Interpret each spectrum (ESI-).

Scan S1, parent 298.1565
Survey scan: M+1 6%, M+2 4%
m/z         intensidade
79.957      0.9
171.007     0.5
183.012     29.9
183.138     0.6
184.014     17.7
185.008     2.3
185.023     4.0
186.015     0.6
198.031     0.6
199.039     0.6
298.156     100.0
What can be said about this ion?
Ion C16H25O3S-, likely [M-H]- of C16H26O3S; structure open. The selected precursor is its M+1 isotope peak. Eluted at 10.6 min. Collision energy 35.

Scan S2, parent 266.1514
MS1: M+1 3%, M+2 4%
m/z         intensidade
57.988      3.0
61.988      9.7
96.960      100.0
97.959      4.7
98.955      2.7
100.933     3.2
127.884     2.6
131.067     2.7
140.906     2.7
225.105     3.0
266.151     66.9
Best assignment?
Likely Dodecyl sulfate, CCCCCCCCCCCCOS(=O)(=O)O or a close isomer (C12H26O4S, [M-H]-). The selected precursor is its M+1 isotope peak. Eluted at 10.6 min. Collision energy 35.

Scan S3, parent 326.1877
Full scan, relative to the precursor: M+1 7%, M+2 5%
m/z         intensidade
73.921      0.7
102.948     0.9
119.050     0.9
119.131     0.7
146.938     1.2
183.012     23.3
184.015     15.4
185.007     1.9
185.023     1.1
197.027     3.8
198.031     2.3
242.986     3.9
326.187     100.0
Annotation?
Ion C18H29O3S-, likely [M-H]- of C18H30O3S; structure open. The selected precursor is its M+1 isotope peak. Eluted at 10.6 min. Collision energy 35.

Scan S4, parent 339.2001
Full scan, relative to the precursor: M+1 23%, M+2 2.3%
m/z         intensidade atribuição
92.009      1.2
98.895      1.1
110.012     0.9
125.138     0.9
126.950     1.0
183.012     34.7        C8H7O3S-
184.020     4.4         C8H8O3S-•
273.919     1.0
339.199     100.0       C19H31O3S- (precursor)
Identity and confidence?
Best ion formula, uncertain: C19H31O3S-. Eluted at 10.6 min. Collision energy 35.
Structure candidates for C19H32O3S [M-H]-, most likely first: 4-tridecan-3-ylbenzenesulfonic acid, CCCCCCCCCCC(CC)c1ccc(S(=O)(=O)O)cc1 0.11; 4-tridecylbenzenesulfonic acid, CCCCCCCCCCCCCc1ccc(S(=O)(=O)O)cc1 0.04; not listed 0.85

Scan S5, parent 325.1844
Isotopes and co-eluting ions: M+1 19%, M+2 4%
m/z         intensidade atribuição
119.050     0.5
170.004     0.9
183.012     35.5        C8H7O3S-
184.020     4.8         C8H8O3S-•
197.027     5.0         C9H9O3S-
198.035     1.8
225.059     0.6
239.075     0.7
325.184     100.0       C18H29O3S- (precursor)
Best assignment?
[M-H]- of C18H30O3S; a weak lead is 4-dodecan-6-ylbenzenesulfonic acid, CCCCCCC(CCCCC)c1ccc(S(=O)(=O)O)cc1 or something close to it. Eluted at 10.6 min. Collision energy 35.
Structure candidates for C18H30O3S [M-H]-, most likely first: 4-dodecan-3-ylbenzenesulfonic acid, CCCCCCCCCC(CC)c1ccc(S(=O)(=O)O)cc1 0.30; 4-dodecan-2-ylbenzenesulfonic acid, CCCCCCCCCCC(C)c1ccc(S(=O)(=O)O)cc1 0.09; 4-dodecan-6-ylbenzenesulfonic acid, CCCCCCC(CCCCC)c1ccc(S(=O)(=O)O)cc1 0.03; 4-(4,6,8-trimethylnonan-3-yl)benzenesulfonic acid, CCC(c1ccc(S(=O)(=O)O)cc1)C(C)CC(C)CC(C)C 0.03; not listed 0.55

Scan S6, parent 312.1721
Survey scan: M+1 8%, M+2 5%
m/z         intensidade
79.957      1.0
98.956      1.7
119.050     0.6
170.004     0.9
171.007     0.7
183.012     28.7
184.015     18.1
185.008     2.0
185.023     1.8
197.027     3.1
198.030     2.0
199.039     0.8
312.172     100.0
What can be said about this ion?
Ion C17H27O3S-, likely [M-H]- of C17H28O3S; structure open. The selected precursor is its M+1 isotope peak. Eluted at 10.6 min. Collision energy 35.

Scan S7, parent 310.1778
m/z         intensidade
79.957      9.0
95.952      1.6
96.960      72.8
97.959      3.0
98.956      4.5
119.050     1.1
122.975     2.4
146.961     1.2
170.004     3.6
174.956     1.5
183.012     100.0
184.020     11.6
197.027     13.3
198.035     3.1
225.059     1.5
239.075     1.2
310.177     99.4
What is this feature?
Ion formula C14H29O5S-; adduct and structure open. The selected precursor is its M+1 isotope peak. Eluted at 10.6 min. Collision energy 35.

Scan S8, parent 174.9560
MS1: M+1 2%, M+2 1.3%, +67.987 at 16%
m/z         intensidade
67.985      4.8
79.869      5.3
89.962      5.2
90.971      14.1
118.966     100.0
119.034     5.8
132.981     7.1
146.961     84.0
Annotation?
Likely calcium adduct ion: CaC3H3O6-. Eluted at 10.6 min. Collision energy 35.

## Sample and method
Source: Vibrio cholerae
Acquired on: Thermo Fusion Orbitrap
Study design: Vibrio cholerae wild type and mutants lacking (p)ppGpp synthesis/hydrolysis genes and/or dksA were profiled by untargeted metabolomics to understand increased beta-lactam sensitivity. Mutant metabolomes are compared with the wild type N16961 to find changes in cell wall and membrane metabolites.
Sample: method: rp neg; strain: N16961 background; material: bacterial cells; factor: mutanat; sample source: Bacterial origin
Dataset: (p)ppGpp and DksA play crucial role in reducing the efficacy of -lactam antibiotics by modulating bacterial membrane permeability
